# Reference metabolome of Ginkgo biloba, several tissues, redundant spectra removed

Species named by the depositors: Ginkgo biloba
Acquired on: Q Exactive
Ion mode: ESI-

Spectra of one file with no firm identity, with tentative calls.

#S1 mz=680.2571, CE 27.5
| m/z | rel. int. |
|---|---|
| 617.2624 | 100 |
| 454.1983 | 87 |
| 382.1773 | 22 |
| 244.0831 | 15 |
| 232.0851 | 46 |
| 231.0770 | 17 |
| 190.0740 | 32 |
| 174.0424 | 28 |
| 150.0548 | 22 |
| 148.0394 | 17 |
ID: Fragments with one fitting formula: 174.0424 C7H4N5O-.

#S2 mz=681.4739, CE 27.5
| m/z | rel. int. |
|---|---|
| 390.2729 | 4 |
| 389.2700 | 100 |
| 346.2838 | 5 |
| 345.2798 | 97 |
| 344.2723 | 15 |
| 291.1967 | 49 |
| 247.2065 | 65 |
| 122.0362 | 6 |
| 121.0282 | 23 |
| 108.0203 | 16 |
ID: Fragments with one fitting formula: 122.0362 C5H4N3O-, 108.0203 C4H2N3O-.

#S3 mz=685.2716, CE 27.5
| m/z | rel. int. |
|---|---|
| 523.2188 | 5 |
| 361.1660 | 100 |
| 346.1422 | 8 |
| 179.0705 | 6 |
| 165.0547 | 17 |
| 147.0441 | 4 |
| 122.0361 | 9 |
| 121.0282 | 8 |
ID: Losses from the precursor: C12H20O10 to 361.1660. Fragments with one fitting formula: 122.0361 C5H4N3O-. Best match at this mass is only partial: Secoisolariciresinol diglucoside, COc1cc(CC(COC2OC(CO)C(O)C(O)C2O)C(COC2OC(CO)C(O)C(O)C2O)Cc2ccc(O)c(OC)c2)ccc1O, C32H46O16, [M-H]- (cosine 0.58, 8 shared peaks).

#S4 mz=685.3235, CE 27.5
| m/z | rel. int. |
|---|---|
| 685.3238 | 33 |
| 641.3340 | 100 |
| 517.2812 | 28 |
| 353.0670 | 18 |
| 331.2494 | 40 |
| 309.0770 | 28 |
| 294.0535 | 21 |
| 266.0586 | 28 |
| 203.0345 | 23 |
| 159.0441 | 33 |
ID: Losses from the precursor: CO2 to 641.3340.

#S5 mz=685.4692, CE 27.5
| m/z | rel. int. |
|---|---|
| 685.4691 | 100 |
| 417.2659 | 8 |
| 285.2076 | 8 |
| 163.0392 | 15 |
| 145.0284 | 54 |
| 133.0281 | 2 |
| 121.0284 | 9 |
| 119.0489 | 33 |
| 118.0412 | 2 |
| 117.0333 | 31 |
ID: Candidate ion formulas, none certain: C42H61N4O4-, score 0.09.

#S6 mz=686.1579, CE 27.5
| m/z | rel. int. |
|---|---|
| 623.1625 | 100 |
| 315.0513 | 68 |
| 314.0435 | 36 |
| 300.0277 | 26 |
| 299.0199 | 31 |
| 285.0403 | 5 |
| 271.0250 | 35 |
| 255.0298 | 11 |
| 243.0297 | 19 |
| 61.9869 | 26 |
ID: Candidate ion formulas, none certain: C28H32NO19-, score 0.87. Assuming C28H32NO19-: main product ions: 315.0513 C16H11O7-, 285.0403 C15H9O6-, 243.0297 C13H7O5-.

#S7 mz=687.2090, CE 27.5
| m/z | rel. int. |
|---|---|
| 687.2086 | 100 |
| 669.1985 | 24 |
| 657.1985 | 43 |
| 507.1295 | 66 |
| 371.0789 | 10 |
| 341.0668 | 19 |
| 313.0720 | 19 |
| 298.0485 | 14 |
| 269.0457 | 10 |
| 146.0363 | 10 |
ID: Ion formula probably C37H35O13-. (p = 0.63).
Assigned peaks: m/z 269.0457 C15H9O5-; m/z 298.0485 C16H10O6-•; m/z 313.0720 C17H13O6-; m/z 341.0668 C18H13O7-; m/z 371.0789 C19H15O8-; m/z 507.1295 C27H23O10-; m/z 657.1985 C36H33O12-; m/z 669.1985 C37H33O12-; m/z 687.2086 precursor

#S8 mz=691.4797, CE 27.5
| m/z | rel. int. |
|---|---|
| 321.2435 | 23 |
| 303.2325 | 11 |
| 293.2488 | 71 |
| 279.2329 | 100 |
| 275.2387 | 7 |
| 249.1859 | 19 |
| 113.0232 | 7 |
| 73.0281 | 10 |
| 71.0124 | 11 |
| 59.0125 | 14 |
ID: Candidate ion formulas, none certain: C41H63N4O5-, score 0.09.

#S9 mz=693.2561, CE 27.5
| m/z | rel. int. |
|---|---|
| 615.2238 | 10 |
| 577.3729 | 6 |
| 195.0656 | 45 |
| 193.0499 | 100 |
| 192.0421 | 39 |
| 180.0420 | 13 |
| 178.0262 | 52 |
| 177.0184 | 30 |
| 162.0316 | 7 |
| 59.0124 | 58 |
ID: Candidate ion formulas, none certain: C38H37N4O9-, score 0.13.

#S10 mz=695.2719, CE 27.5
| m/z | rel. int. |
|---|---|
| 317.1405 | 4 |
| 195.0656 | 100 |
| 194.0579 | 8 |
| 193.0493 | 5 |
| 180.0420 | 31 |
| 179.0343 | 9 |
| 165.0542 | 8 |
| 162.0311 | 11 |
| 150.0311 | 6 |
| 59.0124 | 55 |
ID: Fragments with one fitting formula: 150.0311 C6H4N3O2-. Candidate ion formulas, none certain: C38H39N4O9-, score 0.12.

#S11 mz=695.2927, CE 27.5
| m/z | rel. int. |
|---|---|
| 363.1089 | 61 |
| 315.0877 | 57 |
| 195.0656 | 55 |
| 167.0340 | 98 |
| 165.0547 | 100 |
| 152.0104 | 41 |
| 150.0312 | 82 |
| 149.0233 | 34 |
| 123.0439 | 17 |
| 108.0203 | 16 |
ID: Fragments with one fitting formula: 150.0312 C6H4N3O2-, 108.0203 C4H2N3O-.

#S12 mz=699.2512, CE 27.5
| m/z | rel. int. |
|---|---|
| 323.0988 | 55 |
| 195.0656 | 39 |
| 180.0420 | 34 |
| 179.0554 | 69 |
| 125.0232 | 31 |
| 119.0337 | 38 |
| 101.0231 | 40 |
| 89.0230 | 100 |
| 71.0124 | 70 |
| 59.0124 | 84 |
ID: No annotation.

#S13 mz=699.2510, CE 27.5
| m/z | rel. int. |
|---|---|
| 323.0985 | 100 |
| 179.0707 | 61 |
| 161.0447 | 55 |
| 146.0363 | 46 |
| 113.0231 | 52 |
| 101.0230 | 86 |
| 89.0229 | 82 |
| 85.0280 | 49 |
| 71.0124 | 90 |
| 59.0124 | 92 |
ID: Ion formula probably C32H43O17-.

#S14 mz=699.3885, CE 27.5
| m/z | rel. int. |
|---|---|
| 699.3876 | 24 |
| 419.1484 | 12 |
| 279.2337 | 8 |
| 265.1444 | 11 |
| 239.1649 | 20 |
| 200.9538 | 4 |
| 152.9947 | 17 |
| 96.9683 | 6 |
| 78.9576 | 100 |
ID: Ion formula probably C36H60O11P-.

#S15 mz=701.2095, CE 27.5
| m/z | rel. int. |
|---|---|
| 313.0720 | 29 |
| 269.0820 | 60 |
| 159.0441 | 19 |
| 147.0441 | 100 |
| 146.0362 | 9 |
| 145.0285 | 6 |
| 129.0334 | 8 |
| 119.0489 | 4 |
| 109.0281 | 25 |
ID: Unassigned.

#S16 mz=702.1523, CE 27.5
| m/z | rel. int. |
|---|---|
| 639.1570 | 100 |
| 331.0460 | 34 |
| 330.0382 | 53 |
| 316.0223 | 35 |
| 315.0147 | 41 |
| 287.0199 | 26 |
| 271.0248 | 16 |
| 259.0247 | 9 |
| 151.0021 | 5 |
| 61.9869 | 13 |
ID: No confident match or formula.

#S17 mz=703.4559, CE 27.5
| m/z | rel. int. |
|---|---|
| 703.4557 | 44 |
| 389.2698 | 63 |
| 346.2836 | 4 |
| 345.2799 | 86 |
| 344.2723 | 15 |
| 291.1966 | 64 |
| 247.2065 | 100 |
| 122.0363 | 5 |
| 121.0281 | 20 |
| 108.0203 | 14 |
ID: Fragments with one fitting formula: 122.0363 C5H4N3O-, 108.0203 C4H2N3O-.

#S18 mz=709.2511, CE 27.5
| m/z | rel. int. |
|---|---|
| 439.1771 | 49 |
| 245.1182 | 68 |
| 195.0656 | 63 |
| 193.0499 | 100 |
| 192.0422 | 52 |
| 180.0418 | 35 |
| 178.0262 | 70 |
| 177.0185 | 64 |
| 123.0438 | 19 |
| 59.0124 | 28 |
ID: Candidate ion formulas, none certain: C38H37N4O10-, score 0.10.

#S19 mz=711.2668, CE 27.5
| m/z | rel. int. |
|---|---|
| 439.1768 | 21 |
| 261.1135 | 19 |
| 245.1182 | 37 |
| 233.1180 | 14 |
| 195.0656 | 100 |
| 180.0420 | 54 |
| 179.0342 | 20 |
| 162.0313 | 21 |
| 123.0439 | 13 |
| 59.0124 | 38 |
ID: Candidate ion formulas, none certain: C38H39N4O10-, score 0.11.

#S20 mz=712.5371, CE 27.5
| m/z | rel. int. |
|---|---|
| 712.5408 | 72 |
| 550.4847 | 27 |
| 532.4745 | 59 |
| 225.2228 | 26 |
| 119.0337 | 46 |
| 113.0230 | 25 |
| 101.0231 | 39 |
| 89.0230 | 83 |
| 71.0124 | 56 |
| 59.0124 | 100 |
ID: Composition C40H74NO9-; not identified further.

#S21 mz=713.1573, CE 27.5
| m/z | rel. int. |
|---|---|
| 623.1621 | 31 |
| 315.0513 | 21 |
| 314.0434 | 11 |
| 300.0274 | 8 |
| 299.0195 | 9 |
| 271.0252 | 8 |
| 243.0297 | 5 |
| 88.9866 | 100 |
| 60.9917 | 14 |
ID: Ion formula probably C30H33O20-.

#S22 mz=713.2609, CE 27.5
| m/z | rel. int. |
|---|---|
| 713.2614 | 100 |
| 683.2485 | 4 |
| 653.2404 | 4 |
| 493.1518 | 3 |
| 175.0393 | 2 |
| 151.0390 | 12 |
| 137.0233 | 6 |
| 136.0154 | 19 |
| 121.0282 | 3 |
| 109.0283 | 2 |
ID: Losses from the precursor: C2H4O2 to 653.2404.

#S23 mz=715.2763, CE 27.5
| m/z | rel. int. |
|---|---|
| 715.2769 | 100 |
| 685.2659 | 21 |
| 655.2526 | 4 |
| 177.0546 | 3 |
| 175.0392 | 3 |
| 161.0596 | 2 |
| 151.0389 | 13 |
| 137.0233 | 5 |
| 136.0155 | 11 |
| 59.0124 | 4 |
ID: Losses from the precursor: CH2O to 685.2659.

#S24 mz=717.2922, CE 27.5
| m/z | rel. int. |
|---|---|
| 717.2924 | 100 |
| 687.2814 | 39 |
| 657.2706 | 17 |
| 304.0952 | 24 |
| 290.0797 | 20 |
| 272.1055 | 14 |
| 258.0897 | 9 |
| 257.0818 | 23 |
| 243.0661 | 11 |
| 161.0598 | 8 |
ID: Losses from the precursor: CH2O to 687.2814, C2H4O2 to 657.2706.

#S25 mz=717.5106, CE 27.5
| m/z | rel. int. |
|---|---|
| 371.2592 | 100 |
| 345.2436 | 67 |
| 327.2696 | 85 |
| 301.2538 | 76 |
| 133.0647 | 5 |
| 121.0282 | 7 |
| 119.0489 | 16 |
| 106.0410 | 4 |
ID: Unknown.

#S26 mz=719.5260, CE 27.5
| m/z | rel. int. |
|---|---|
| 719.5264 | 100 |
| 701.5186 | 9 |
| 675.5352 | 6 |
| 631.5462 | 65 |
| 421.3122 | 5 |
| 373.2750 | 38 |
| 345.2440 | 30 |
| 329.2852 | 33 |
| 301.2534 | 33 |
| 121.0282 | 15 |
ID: Ion formula probably C46H71O6-. (p = 0.59).
Assigned peaks: m/z 301.2534 C21H33O-; m/z 329.2852 C23H37O-; m/z 345.2440 C22H33O3-; m/z 373.2750 C24H37O3-; m/z 421.3122 C29H41O2-; m/z 631.5462 C44H71O2-; m/z 675.5352 C45H71O4-; m/z 719.5264 precursor

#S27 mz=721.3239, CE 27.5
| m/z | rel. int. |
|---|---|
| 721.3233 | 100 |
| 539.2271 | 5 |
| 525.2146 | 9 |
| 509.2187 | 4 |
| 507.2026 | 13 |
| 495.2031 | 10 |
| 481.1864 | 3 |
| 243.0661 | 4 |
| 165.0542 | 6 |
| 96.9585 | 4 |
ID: Candidate ion formulas, none certain: C41H45N4O8-, score 0.11.

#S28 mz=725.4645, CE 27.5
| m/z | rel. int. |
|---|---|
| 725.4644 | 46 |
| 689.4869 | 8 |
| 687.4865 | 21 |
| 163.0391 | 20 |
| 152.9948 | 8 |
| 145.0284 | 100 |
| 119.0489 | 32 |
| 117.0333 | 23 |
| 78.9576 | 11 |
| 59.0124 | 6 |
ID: Candidate ion formulas, none certain: C44H61N4O5-, score 0.22.

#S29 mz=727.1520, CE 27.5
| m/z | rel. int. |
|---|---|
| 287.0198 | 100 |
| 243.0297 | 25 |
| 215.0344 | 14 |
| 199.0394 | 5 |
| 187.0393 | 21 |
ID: Ion formula probably C34H31O18-. (p = 0.79).
Assigned peaks: m/z 199.0394 C12H7O3-; m/z 215.0344 C12H7O4-; m/z 243.0297 C13H7O5-

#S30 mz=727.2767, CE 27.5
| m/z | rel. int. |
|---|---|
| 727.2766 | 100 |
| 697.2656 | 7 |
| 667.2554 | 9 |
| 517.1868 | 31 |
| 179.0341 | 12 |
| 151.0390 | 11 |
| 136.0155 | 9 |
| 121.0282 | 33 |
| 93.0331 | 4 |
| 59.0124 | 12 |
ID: Losses from the precursor: CH2O to 697.2656, C2H4O2 to 667.2554. Candidate ion formulas, none certain: C42H39N4O8-, score 0.08.

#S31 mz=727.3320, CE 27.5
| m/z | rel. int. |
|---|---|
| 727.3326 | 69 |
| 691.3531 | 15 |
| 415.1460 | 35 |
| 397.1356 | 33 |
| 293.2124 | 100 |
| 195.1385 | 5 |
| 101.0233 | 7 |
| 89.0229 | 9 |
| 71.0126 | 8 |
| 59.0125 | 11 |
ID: Ion formula probably C33H56ClO15-. (p = 0.51).
Assigned peaks: m/z 195.1385 C12H19O2-; m/z 293.2124 C18H29O3-; m/z 397.1356 C15H25O12-; m/z 415.1460 C15H27O13-; m/z 727.3326 precursor

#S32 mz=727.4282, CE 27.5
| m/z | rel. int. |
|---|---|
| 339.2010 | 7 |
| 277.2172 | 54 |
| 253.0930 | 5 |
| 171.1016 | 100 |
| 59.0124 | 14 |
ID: Candidate ion formulas, none certain: C39H59N4O9-, score 0.09.

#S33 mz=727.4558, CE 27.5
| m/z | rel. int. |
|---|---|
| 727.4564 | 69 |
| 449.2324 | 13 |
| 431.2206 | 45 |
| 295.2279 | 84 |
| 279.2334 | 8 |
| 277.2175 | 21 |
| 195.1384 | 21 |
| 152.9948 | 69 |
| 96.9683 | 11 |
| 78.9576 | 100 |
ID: Composition C39H68O10P-; not identified further. (p = 0.98).
Assigned peaks: m/z 195.1384 C12H19O2-; m/z 277.2175 C18H29O2-; m/z 279.2334 C18H31O2-; m/z 295.2279 C18H31O3-; m/z 431.2206 C21H36O7P-; m/z 449.2324 C21H38O8P-; m/z 727.4564 precursor

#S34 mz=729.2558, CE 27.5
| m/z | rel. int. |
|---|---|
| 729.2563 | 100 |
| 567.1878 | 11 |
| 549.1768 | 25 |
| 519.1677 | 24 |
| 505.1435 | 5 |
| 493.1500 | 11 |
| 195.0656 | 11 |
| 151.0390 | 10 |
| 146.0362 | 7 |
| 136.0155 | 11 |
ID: Unassigned.
